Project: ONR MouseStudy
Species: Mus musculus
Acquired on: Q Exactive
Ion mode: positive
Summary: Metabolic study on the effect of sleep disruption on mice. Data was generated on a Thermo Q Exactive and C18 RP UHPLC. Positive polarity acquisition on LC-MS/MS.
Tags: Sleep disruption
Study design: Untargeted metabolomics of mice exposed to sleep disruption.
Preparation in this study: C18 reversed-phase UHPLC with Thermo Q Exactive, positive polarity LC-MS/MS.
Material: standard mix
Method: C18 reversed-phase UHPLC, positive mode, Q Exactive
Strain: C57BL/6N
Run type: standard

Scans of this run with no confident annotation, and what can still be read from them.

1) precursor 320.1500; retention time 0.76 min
61.029 3;
78.911 4;
137.960 4;
163.149 4;
188.107 26 <C12H14NO+>;
228.067 29;
228.101 53 <C14H14NO2+>;
229.068 5;
229.105 7;
246.076 8 <C13H12NO4+>;
256.097 36 <C15H14NO3+>;
257.100 5;
274.107 100 <C15H16NO4+>;
275.110 18;
302.137 32 <C17H20NO4+>;
314.872 4
Assignment: Likely formula C17H21NO5 ([M+H]+, ion C17H22NO5+).

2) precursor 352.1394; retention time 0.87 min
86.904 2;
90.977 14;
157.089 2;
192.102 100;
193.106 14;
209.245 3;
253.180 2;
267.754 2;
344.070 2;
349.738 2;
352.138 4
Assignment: Ranked ion formulas (unconfirmed): C17H22NO7+ 0.58. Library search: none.

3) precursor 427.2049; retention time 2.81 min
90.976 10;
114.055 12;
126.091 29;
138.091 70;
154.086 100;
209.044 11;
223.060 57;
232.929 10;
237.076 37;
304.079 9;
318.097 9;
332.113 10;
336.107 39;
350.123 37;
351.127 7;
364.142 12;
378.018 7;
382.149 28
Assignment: Neutral losses: C2H7N to 382.149. Low-mass fragments fit 114.055 C5H8NO2+. No confident formula. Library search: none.

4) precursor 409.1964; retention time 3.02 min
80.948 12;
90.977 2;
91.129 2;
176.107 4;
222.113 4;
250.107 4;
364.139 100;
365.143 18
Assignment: Neutral losses: C2H7N to 364.139. No confident formula. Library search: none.

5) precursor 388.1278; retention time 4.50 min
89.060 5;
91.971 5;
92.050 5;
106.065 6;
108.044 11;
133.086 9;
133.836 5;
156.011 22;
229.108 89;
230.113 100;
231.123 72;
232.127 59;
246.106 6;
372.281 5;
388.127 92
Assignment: Low-mass fragments fit 106.065 C7H8N+, 92.050 C6H6N+, 89.060 C4H9O2+. No confident formula. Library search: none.
